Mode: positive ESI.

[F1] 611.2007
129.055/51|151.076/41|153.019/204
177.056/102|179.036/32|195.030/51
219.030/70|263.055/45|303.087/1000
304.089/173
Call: Tentatively Hesperidin, COc1ccc(C2CC(=O)c3c(O)cc(OC4OC(COC5OC(C)C(O)C(O)C5O)C(O)C(O)C4O)cc3O2)cc1O or a related isomer (C28H34O15, [M+H]+). Likely class: Flavonoids. It comes off at 271 s.
Candidates for C28H34O15 [M+H]+, with the chance of each: Hesperidin, COc1ccc(C2CC(=O)c3c(O)cc(OC4OC(COC5OC(C)C(O)C(O)C5O)C(O)C(O)C4O)cc3O2)cc1O 0.50 | Neohesperidin, COc1ccc(C2CC(=O)c3c(O)cc(OC4OC(CO)C(O)C(O)C4OC4OC(C)C(O)C(O)C4O)cc3O2)cc1O 0.15 | not listed 0.35

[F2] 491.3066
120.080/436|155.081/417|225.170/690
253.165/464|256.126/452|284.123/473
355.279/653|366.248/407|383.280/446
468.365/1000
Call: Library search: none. No formula scored well. It comes off at 276 s.

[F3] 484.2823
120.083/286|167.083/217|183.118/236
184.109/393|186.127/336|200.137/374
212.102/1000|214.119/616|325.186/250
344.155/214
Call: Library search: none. No formula scored well. It comes off at 282 s.

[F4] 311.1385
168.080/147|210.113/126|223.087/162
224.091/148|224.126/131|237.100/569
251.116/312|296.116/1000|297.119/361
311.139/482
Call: Peaks explained: 251.116 C16H15N2O+, 223.087 C14H11N2O+, 168.080 C12H10N+. Ion C18H19N2O3+, likely [M+H]+ of C18H18N2O3; structure open. It comes off at 291 s.

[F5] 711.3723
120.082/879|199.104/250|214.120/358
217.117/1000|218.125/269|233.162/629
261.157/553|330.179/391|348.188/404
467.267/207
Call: Ion C36H51N6O9+, likely [M+H]+ of C36H50N6O9; structure open. Likely class: Polypeptides. This scan alone may not settle the call. It comes off at 293 s.

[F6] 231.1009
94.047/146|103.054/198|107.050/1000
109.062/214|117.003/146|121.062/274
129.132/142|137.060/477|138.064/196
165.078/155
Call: Fragments: 137.060 C8H9O2+, 107.050 C7H7O+, 103.054 C8H7+. Tentatively Dihydroresveratrol, Oc1ccc(CCc2cc(O)cc(O)c2)cc1 (C14H14O3, [M+H]+). Some main peaks are unassigned, so the spectrum may be mixed. It comes off at 296 s.

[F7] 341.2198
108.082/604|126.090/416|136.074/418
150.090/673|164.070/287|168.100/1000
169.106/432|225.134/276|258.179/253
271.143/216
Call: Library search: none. No formula scored well. Fragments with one fitting formula: 108.082 C7H10N+. It comes off at 299 s.

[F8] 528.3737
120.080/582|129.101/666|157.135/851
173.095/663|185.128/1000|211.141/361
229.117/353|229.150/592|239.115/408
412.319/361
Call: Ion C26H50N5O6+, likely [M+H]+ of C26H49N5O6; structure open. This scan alone may not settle the call. It comes off at 301 s.

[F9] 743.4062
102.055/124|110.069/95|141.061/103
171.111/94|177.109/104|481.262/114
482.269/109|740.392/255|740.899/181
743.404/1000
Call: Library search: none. No formula scored well. Fragments with one fitting formula: 102.055 C4H8NO2+. It comes off at 307 s.

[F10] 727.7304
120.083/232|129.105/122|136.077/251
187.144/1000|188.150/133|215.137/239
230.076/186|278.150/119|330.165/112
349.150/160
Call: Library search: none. No formula scored well. Fragments with one fitting formula: 129.105 C6H13N2O+. It comes off at 311 s.

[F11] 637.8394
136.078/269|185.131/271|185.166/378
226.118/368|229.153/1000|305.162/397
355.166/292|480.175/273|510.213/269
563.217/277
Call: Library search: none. No formula scored well. It comes off at 322 s.

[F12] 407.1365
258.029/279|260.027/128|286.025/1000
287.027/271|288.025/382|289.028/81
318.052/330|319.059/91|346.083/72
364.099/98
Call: Assigned ions: 364.099 C18H19ClNO5+, 346.083 C18H17ClNO4+, 318.052 C16H13ClNO4+. Likely Amlodipine metabolite M9, CCOC(=O)c1c(COCCN)nc(C)c(C(=O)OC)c1-c1ccccc1Cl (C20H23ClN2O5, [M+H]+). Some main peaks are unassigned, so the spectrum may be mixed. It comes off at 328 s.

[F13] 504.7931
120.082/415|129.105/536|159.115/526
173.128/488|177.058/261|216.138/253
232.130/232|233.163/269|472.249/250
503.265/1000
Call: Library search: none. No formula scored well. Fragments with one fitting formula: 129.105 C6H13N2O+. It comes off at 332 s.

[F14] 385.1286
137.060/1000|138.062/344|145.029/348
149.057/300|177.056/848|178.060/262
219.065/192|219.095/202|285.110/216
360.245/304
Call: Best ion formula, uncertain: C21H21O7+. This scan alone may not settle the call. Some main peaks are unassigned, so the spectrum may be mixed. It comes off at 338 s.

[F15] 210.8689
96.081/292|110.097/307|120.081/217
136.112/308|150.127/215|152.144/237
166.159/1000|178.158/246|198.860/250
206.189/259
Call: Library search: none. No formula scored well. It comes off at 342 s.

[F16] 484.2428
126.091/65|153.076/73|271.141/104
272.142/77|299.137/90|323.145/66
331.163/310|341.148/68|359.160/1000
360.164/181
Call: Best ion formula, uncertain: C26H34N3O6+. This scan alone may not settle the call. It comes off at 343 s.

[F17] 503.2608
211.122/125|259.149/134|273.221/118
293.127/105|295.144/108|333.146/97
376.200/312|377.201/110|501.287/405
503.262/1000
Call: Best ion formula, uncertain: C26H40NaO8+. Another ion of the same compound would help confirm this. It comes off at 345 s.

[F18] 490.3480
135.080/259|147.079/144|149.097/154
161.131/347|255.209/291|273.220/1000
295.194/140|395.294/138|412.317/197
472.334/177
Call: Best ion formula, uncertain: C29H48NO5+. This scan alone may not settle the call. It comes off at 354 s.

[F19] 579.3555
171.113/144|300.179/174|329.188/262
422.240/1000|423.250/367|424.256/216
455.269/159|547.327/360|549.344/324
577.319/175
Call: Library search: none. No formula scored well. Precursor loses CH2O to 549.344, CH4O to 547.327. It comes off at 365 s.

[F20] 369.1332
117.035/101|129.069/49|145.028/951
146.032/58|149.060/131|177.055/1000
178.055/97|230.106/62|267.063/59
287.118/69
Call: Tentatively curcumin, COc1cc(C=CC(=O)CC(=O)C=Cc2ccc(O)c(OC)c2)ccc1O (C21H20O6, [M+H]+). Likely class: Diarylheptanoids. It comes off at 375 s.
Candidates for C21H20O6 [M+H]+, with the chance of each: curcumin, COc1cc(C=CC(=O)CC(=O)C=Cc2ccc(O)c(OC)c2)ccc1O 0.54 | COc1ccc(C=CC(=O)CC(=O)C=Cc2cccc(O)c2OC)cc1O 0.03 | not listed 0.43

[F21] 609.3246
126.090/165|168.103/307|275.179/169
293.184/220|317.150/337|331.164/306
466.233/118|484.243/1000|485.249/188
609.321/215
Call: Ion C33H45N4O7+, likely [M+H]+ of C33H44N4O7; structure open. Likely class: Tetrapyrroles and derivatives. This scan alone may not settle the call. It comes off at 400 s.

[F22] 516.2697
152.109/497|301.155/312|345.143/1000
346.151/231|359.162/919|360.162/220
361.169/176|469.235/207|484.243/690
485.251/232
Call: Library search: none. No formula scored well. Precursor loses CH4O to 484.243. Fragments with one fitting formula: 152.109 C9H14NO+. It comes off at 402 s.

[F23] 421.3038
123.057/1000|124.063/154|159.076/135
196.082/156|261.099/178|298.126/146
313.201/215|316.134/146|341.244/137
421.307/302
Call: Best ion formula, uncertain: C27H42NaO2+. Another ion of the same compound would help confirm this. Some main peaks are unassigned, so the spectrum may be mixed. It comes off at 402 s.

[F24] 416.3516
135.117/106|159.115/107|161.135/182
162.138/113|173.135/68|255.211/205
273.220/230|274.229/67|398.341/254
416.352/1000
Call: Tentatively Tomatidine, CC1CCC2(NC1)OC1CC3C4CCC5CC(O)CCC5(C)C4CCC3(C)C1C2C (C27H45NO2, [M+H]+). Likely class: Steroids and steroid derivatives. It comes off at 406 s.
Candidates for C27H45NO2 [M+H]+, with the chance of each: Tomatidine, CC1CCC2(NC1)OC1CC3C4CCC5CC(O)CCC5(C)C4CCC3(C)C1C2C 0.58 | C=C(CN)CCC1OC2CC3C4CCC5CC(O)CCC5(C)C4CCC3(C)C2C1C 0.03 | not listed 0.39

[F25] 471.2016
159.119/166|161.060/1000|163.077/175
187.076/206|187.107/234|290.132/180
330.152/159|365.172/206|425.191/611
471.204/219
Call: Main product ions: 365.172 C23H25O4+, 187.076 C12H11O2+, 163.077 C10H11O2+, 161.060 C10H9O2+. Tentatively Limonin, CC1(C)OC2CC(=O)OCC23C1CC(=O)C1(C)C3CCC2(C)C(c3ccoc3)OC(=O)C3OC321 (C26H30O8, [M+H]+). Likely class: Steroids and steroid derivatives. It comes off at 409 s.
Candidates for C26H30O8 [M+H]+, with the chance of each: Limonin, CC1(C)OC2CC(=O)OCC23C1CC(=O)C1(C)C3CCC2(C)C(c3ccoc3)OC(=O)C3OC321 0.58 | not listed 0.42

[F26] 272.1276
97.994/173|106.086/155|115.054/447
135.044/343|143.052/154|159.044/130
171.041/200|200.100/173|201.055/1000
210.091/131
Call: Tentatively Piperyline, O=C(C=CC=Cc1ccc2c(c1)OCO2)N1CCCC1 (C16H17NO3, [M+H]+). Likely class: Benzodioxoles. It comes off at 415 s.
Candidates for C16H17NO3 [M+H]+, with the chance of each: Piperyline, O=C(C=CC=Cc1ccc2c(c1)OCO2)N1CCCC1 0.58 | not listed 0.42

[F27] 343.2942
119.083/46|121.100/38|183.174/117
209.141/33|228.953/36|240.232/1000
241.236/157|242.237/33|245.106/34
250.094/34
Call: Fragment formulas: 240.232 C15H30NO+, 183.174 C12H23O+, 119.083 C4H11N2O2+. Best ion formula, uncertain: C19H39N2O3+. Likely class: Carboxylic acids and derivatives. It comes off at 422 s.

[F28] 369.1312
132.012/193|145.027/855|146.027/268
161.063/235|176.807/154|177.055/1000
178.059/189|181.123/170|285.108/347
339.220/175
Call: Assigned ions: 177.055 C10H9O3+, 145.027 C9H5O2+. Best ion formula, uncertain: C21H21O6+. Some main peaks are unassigned, so the spectrum may be mixed. It comes off at 426 s.

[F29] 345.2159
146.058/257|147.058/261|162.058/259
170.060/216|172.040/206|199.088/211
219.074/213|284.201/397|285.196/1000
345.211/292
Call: Best ion formula, uncertain: C20H29N2O3+. This scan alone may not settle the call. It comes off at 437 s.

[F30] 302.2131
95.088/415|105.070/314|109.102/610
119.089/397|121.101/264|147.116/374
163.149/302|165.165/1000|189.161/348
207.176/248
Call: Best ion formula, uncertain: C19H28NO2+. Another ion of the same compound would help confirm this. Some main peaks are unassigned, so the spectrum may be mixed. It comes off at 440 s.

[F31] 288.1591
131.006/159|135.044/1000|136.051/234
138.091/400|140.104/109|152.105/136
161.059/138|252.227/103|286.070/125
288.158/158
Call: Tentatively Piperanine, O=C(C=CCCc1ccc2c(c1)OCO2)N1CCCCC1 (C17H21NO3, [M+H]+). It comes off at 448 s.
Candidates for C17H21NO3 [M+H]+, with the chance of each: Piperanine, O=C(C=CCCc1ccc2c(c1)OCO2)N1CCCCC1 0.58 | not listed 0.42

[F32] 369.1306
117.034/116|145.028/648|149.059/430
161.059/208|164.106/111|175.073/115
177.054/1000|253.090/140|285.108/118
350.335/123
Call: Tentatively curcumin, COc1cc(C=CC(=O)CC(=O)C=Cc2ccc(O)c(OC)c2)ccc1O or a related isomer (C21H20O6, [M+H]+). It comes off at 458 s.

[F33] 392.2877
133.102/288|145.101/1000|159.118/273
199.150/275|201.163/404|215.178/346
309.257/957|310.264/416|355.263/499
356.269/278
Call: Tentatively 12-Ketolithocholic acid, CC(CCC(=O)O)C1CCC2C3CCC4CC(O)CCC4(C)C3CC(=O)C12C or a related isomer (C24H38O4, [M+H]+). What was isolated is the M+1 isotope of that ion. It comes off at 476 s.

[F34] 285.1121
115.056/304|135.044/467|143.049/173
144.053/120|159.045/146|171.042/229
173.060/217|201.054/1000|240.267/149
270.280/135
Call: Best ion formula, uncertain: C17H17O4+. It comes off at 479 s.

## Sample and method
Species: Homo sapiens
Instrument: maXis
Study design: MS/MS data were collected from human stool samples in a time course study.
Material: stool
Method: maXis instrument, MS/MS
Title: Human Stool Study from Human Stool
Accession: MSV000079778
